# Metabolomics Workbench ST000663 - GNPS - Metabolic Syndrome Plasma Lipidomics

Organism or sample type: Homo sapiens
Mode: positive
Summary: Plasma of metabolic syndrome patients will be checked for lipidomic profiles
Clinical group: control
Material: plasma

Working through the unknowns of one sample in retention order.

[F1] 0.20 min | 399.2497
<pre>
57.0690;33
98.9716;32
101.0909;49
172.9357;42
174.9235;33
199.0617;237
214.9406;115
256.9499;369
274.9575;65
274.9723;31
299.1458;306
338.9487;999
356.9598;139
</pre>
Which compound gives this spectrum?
Ion formula C18H40O7P+; adduct and structure open. This scan alone may not settle the call. Some main peaks are unassigned, so the spectrum may be mixed.

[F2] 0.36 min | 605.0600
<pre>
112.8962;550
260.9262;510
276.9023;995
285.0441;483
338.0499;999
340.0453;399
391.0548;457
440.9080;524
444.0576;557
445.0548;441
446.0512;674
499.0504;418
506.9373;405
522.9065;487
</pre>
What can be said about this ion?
Likely inorganic or metal-containing ion. This scan alone may not settle the call. Confidence 0.78.

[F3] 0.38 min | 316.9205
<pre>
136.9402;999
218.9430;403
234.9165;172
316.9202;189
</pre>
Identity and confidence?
Likely salt cluster ion: C4H9O8PNaK2+. Confidence 0.97.

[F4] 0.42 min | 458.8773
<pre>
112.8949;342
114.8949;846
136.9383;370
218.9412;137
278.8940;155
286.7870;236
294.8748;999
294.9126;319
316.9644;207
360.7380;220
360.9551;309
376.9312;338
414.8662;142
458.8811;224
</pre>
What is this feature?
Likely inorganic or metal-containing ion. Confidence 0.80.

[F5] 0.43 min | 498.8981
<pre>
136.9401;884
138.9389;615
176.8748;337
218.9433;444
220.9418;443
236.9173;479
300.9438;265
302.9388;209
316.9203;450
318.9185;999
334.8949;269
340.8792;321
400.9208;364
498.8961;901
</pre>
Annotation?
Likely inorganic or metal-containing ion. Confidence 0.80.

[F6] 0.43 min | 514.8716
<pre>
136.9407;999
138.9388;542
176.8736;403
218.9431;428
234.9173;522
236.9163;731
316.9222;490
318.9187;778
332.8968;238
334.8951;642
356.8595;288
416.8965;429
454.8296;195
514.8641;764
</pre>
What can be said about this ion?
Likely inorganic or metal-containing ion. Confidence 0.80.

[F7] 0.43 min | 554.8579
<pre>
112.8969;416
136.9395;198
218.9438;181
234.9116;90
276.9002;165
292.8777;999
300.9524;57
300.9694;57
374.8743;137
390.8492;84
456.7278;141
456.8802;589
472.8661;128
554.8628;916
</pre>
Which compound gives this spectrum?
Likely inorganic or metal-containing ion. Confidence 0.80.

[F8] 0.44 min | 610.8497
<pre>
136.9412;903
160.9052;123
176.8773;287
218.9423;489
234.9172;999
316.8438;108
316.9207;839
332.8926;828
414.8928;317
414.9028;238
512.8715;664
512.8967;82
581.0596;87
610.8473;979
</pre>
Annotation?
Likely inorganic or metal-containing ion. Confidence 0.80.

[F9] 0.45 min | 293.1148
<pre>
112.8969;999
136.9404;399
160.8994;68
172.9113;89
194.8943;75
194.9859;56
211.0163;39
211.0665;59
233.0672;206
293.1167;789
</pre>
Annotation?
Likely inorganic or metal-containing ion. Confidence 0.80.

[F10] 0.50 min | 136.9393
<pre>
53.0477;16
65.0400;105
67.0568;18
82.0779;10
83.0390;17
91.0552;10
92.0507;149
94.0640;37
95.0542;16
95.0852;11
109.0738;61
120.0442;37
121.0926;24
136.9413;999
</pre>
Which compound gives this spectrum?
No formula scored well. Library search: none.

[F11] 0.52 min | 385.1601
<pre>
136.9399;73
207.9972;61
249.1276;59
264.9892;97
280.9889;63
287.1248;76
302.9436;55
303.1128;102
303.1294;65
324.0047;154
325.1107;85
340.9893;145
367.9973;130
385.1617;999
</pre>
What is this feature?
Best ion formula, uncertain: C20H26NaO6+. This scan alone may not settle the call.

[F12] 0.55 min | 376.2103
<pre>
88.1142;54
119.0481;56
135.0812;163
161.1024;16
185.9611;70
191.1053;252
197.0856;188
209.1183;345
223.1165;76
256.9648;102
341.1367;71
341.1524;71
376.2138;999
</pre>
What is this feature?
Ion formula C21H30NO5+; adduct and structure open.

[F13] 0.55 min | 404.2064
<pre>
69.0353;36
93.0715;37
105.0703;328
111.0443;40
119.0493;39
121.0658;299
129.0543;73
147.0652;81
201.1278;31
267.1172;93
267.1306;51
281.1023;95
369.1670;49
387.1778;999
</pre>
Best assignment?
Best ion formula, uncertain: C22H30NO6+. This ion alone may not settle the call.

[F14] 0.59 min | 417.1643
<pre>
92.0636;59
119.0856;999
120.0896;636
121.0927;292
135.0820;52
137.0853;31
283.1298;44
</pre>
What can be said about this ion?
Best ion formula, uncertain: C17H31NaO8P+. This ion alone may not settle the call. Confidence 0.55.
Peak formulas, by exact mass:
- m/z 119.0856 C9H11+

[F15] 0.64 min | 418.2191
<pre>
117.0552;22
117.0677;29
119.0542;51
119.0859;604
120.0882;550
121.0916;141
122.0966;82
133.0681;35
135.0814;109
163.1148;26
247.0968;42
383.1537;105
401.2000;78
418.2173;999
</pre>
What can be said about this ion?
By mass alone: 135.0814 C9H11O+, 122.0966 C8H12N+, 119.0859 C9H11+. No formula scored well. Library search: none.

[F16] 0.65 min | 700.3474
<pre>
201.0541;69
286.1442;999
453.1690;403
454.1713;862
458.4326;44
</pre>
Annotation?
Tentative formulas, best first: C34H55NO12P+ (score 0.12, explains 93%). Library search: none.

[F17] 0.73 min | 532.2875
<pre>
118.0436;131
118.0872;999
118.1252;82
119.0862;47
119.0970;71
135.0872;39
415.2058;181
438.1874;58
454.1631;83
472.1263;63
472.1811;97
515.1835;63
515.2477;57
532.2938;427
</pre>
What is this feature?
Tentatively Colforsin daropate, C=CC1(C)CC(=O)C2(O)C(C)(O1)C(OC(C)=O)C(OC(=O)CCN(C)C)C1C(C)(C)CCC(O)C12C or a related isomer (C27H43NO8, [M+Na]+). Confidence 0.58.
Peak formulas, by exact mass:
- m/z 118.0872 C5H12NO2+
- m/z 119.0862 C9H11+
- m/z 532.2938 precursor
Chance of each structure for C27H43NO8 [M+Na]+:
- 34% Colforsin daropate, C=CC1(C)CC(=O)C2(O)C(C)(O1)C(OC(C)=O)C(OC(=O)CCN(C)C)C1C(C)(C)CCC(O)C12C
- 66% other

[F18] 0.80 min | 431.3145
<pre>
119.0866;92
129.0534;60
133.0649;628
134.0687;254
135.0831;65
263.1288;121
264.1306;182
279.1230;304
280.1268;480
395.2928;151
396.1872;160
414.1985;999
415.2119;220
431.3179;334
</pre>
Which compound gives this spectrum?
Best ion formula, uncertain: C27H43O4+. Some main peaks are unassigned, so the spectrum may be mixed.

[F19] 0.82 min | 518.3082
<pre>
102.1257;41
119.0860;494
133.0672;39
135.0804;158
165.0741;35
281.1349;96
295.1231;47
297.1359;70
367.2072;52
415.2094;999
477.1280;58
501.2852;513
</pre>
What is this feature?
Precursor loses NH3 to 501.2852. By mass alone: 119.0860 C9H11+. No formula scored well. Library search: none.

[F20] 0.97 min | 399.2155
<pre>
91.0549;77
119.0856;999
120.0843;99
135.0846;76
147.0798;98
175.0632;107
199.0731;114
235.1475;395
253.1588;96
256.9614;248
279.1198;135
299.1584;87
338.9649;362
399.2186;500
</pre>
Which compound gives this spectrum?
By mass alone: 119.0856 C9H11+, 91.0549 C7H7+. No formula scored well. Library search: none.

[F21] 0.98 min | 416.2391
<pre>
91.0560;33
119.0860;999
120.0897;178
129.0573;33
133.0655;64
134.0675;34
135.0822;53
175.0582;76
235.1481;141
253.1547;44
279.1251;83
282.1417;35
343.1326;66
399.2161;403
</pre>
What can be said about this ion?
By mass alone: 119.0860 C9H11+. No formula scored well. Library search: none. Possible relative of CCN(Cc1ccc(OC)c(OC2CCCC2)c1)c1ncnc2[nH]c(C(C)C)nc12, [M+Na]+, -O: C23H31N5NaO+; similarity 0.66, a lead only.

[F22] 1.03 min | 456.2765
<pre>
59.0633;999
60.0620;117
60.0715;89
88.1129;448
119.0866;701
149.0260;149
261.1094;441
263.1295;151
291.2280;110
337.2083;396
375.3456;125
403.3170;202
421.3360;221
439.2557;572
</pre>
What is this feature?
By mass alone: 119.0866 C9H11+, 88.1129 C5H14N+. No formula scored well. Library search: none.

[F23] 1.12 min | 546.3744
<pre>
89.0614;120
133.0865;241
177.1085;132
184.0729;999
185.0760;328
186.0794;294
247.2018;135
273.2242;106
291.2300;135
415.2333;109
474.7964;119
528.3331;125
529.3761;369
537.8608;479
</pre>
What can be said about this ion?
By mass alone: 133.0865 C6H13O3+. No formula scored well. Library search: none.

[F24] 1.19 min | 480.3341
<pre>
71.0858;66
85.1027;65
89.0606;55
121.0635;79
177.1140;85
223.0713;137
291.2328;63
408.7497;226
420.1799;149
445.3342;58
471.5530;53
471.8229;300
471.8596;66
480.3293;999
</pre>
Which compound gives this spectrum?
By mass alone: 89.0606 C4H9O2+, 71.0858 C5H11+. No formula scored well. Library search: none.

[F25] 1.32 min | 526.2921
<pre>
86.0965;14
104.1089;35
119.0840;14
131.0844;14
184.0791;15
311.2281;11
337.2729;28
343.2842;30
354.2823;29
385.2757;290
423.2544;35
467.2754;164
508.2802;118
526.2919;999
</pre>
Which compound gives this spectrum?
Ion formula C27H45NO7P+; adduct and structure open. This scan alone may not settle the call. Confidence 0.92.
Peak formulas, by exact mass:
- m/z 86.0965 C5H12N+
- m/z 337.2729 C21H37O3+ (loss of C6H8NO4P)
- m/z 343.2842 C20H39O4+ (loss of C7H6NO3P)
- m/z 385.2757 C25H37O3+ (loss of C2H8NO4P)
- m/z 423.2544 C27H35O4+ (loss of H10NO3P)
- m/z 526.2919 precursor

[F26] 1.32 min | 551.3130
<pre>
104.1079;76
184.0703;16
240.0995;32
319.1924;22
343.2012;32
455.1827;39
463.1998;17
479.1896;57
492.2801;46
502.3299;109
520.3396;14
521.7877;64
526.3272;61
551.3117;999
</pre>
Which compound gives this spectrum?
By mass alone: 104.1079 C5H14NO+. No formula scored well. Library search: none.

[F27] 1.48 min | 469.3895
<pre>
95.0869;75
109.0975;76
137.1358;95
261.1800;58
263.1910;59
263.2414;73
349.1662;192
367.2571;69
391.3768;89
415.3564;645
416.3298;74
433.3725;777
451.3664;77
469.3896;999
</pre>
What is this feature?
Best ion formula, uncertain: C28H53O5+. This scan alone may not settle the call.

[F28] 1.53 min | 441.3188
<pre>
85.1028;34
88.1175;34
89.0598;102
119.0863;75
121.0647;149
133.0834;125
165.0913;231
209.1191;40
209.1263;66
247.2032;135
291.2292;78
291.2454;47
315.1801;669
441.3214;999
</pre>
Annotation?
Ion C25H45O6+, likely [M+H]+ of C25H44O6; structure open. This scan alone may not settle the call. Confidence 0.86.
Peak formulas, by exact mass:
- m/z 119.0863 C9H11+
- m/z 121.0647 C8H9O+
- m/z 165.0913 C10H13O2+
- m/z 315.1801 C16H27O6+ (loss of C9H18)
- m/z 441.3214 precursor
Chance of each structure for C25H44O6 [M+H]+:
- 19% CCCCCCC(C)(C)c1ccc(OCCOCCOCCOCCOCCO)cc1
- 18% CCCCCCCCCc1ccc(OCCOCCOCCOCCOCCO)cc1
- 63% other

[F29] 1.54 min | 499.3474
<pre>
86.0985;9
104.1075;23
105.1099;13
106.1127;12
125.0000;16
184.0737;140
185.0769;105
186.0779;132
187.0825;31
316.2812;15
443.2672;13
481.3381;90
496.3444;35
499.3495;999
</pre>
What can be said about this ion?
Precursor loses H2O to 481.3381. By mass alone: 104.1075 C5H14NO+. No formula scored well. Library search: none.
